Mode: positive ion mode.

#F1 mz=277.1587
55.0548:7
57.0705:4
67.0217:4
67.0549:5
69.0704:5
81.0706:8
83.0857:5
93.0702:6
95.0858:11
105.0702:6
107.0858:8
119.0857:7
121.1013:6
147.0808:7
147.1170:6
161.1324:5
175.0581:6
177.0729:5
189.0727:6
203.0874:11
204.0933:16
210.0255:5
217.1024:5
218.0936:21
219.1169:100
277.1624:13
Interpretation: Tentative composition C20H21O+. Observed at 575 s.
Peak assignments: 219.1169 C17H15+; 217.1024 C17H13+; 204.0933 C16H12+•; 161.1324 C12H17+; 147.1170 C11H15+; 147.0808 C10H11O+; 121.1013 C9H13+; 119.0857 C9H11+; 107.0858 C8H11+; 105.0702 C8H9+; 95.0858 C7H11+; 93.0702 C7H9+; 83.0857 C6H11+; 81.0706 C6H9+; 69.0704 C5H9+; 67.0549 C5H7+; 57.0705 C4H9+; 55.0548 C4H7+

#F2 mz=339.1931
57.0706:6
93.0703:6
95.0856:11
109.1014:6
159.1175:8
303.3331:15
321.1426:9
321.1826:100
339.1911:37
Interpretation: Likely formula C20H28O3 ([M+Na]+, ion C20H28NaO3+). Observed at 579 s.
Ranked candidates for C20H28O3 [M+Na]+: 28% CC(C)(O)c1ccc2c(c1)CCC1C(C)(C(=O)O)CCCC21C; 72% not listed
Peak assignments: 339.1911 C20H28NaO3+ (precursor); 321.1826 C20H26NaO2+; 159.1175 C12H15+; 109.1014 C8H13+; 95.0856 C7H11+; 93.0703 C7H9+; 57.0706 C4H9+

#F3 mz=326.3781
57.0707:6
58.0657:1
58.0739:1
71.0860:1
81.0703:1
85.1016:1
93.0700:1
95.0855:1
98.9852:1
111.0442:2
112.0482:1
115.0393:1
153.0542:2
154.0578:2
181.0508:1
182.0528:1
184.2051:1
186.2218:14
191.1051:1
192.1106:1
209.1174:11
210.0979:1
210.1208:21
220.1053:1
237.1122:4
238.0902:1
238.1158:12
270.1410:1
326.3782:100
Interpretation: Tentative composition C22H48N+. Observed at 584 s.

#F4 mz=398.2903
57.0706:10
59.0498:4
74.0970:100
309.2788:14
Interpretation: Likely formula C22H39NO5 ([M+H]+, ion C22H40NO5+). Observed at 584 s.
Peak assignments: 309.2788 C20H37O2+; 74.0970 C4H12N+; 59.0498 C3H7O+; 57.0706 C4H9+

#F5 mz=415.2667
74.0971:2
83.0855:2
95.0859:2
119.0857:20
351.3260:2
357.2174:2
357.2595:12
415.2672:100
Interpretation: Likely formula C20H40O7 ([M+Na]+, ion C20H40NaO7+). Another ion of the same compound would help confirm this. Observed at 585 s.
Peak assignments: 415.2672 C20H40NaO7+ (precursor); 119.0857 C9H11+; 95.0859 C7H11+; 83.0855 C6H11+

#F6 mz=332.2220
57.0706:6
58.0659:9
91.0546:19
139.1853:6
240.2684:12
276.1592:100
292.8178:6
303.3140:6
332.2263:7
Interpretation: Tentative composition C20H30NO3+. Observed at 587 s.
Peak assignments: 332.2263 C20H30NO3+ (precursor); 276.1592 C16H22NO3+; 91.0546 C7H7+; 58.0659 C3H8N+; 57.0706 C4H9+

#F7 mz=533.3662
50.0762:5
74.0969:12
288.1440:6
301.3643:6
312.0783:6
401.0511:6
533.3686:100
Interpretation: Composition C26H54NaO9+; not identified further. Another ion of the same compound would help confirm this. Observed at 593 s.

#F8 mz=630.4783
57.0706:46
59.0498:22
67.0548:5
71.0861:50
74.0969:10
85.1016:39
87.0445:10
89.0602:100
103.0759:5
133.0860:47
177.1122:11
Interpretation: [M+NH4]+ of C31H64O11; a weak lead is CCCCCCCCCCCOCCOCCOCCOCCOCCOCCOCCOCCOCCOCCO or something close to it. Class: Organooxygen compounds. Observed at 607 s.
Ranked candidates for C31H64O11 [M+NH4]+: 59% CCCCCCCCCCCOCCOCCOCCOCCOCCOCCOCCOCCOCCOCCO; 41% not listed
Peak assignments: 177.1122 C8H17O4+; 133.0860 C6H13O3+; 103.0759 C5H11O2+; 89.0602 C4H9O2+; 87.0445 C4H7O2+; 85.1016 C6H13+; 71.0861 C5H11+; 67.0548 C5H7+; 59.0498 C3H7O+; 57.0706 C4H9+

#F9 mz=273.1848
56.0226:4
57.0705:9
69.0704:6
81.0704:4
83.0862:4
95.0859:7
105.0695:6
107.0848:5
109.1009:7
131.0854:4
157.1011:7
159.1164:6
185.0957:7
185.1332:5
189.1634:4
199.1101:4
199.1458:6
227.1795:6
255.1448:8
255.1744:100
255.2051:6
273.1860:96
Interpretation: [M+H]+ of C18H24O2; a weak lead is Galaxolidone, CC1COC(=O)c2cc3c(cc21)C(C)(C)C(C)C3(C)C or something close to it. Observed at 611 s.
Ranked candidates for C18H24O2 [M+H]+: 31% Galaxolidone, CC1COC(=O)c2cc3c(cc21)C(C)(C)C(C)C3(C)C; 10% CC(C=CC=CC=CC1=CCCCC1(C)C)=CC(=O)O; 59% not listed
Peak assignments: 273.1860 C18H25O2+ (precursor); 255.1744 C18H23O+; 227.1795 C17H23+; 189.1634 C14H21+; 185.1332 C14H17+; 185.0957 C13H13O+; 159.1164 C12H15+; 157.1011 C12H13+; 109.1009 C8H13+; 107.0848 C8H11+; 105.0695 C8H9+; 95.0859 C7H11+; 83.0862 C6H11+; 81.0704 C6H9+; 69.0704 C5H9+; 57.0705 C4H9+

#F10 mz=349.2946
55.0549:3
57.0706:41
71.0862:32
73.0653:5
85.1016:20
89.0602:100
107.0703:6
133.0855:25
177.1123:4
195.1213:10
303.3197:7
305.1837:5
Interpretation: [M+H]+ of C19H40O5; probably 2-[2-[2-(2-undecoxyethoxy)ethoxy]ethoxy]ethanol, CCCCCCCCCCCOCCOCCOCCOCCO or a near isomer. Observed at 616 s.
Ranked candidates for C19H40O5 [M+H]+: 72% 2-[2-[2-(2-undecoxyethoxy)ethoxy]ethoxy]ethanol, CCCCCCCCCCCOCCOCCOCCOCCO; 28% not listed
Peak assignments: 107.0703 C4H11O3+; 85.1016 C6H13+; 73.0653 C4H9O+; 71.0862 C5H11+; 57.0706 C4H9+

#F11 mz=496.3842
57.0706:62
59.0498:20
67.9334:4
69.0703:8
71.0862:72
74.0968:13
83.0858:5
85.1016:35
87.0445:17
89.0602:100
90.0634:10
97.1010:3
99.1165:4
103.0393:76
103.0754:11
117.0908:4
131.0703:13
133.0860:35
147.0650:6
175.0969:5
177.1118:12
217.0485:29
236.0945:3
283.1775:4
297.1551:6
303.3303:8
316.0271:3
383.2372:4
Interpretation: [M+NH4]+ of C25H50O8; a weak lead is CCCCCCCCCCCCCOCCOCCOCCOCCOCCOCC(=O)O or something close to it. Observed at 629 s.
Ranked candidates for C25H50O8 [M+NH4]+: 58% CCCCCCCCCCCCCOCCOCCOCCOCCOCCOCC(=O)O; 42% not listed
Peak assignments: 297.1551 C12H25O8+; 177.1118 C8H17O4+; 175.0969 C8H15O4+; 147.0650 C6H11O4+; 133.0860 C6H13O3+; 131.0703 C6H11O3+; 117.0908 C6H13O2+; 103.0754 C5H11O2+; 103.0393 C4H7O3+; 89.0602 C4H9O2+; 87.0445 C4H7O2+; 85.1016 C6H13+; 83.0858 C6H11+; 71.0862 C5H11+; 69.0703 C5H9+; 59.0498 C3H7O+; 57.0706 C4H9+

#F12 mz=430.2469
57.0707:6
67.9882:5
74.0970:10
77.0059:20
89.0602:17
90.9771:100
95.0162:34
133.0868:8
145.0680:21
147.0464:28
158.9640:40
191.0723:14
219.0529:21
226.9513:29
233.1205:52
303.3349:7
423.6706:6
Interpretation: By mass alone: 89.0602 C4H9O2+, 74.0970 C4H12N+. Often a marker: 89.0602 (polyethylene glycol unit); isomers are possible. Observed at 633 s.

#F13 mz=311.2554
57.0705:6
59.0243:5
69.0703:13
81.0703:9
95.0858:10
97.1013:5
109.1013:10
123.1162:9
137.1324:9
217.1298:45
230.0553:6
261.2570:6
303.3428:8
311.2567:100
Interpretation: By mass alone: 109.1013 C8H13+, 97.1013 C7H13+, 95.0858 C7H11+, 81.0703 C6H9+, 69.0703 C5H9+. Observed at 642 s.

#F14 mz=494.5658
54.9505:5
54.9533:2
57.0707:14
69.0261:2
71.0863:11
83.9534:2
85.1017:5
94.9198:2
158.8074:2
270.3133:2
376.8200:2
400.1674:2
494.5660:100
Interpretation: Composition C34H72N+; not identified further. This scan alone may not settle the call. Observed at 787 s.
Peak assignments: 494.5660 C34H72N+ (precursor); 85.1017 C6H13+; 71.0863 C5H11+; 57.0707 C4H9+

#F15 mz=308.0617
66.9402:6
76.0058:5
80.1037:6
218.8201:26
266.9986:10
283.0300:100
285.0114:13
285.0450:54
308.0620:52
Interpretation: Reads as metal adduct ion. Observed at 959 s.

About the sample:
Source given for the study: environmental samples
Mass spectrometer: Q Exactive HF
Preparation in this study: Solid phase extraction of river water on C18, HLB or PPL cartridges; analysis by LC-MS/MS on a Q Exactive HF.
Extract: HLB solid phase extraction
Material: river water dissolved organic matter
Data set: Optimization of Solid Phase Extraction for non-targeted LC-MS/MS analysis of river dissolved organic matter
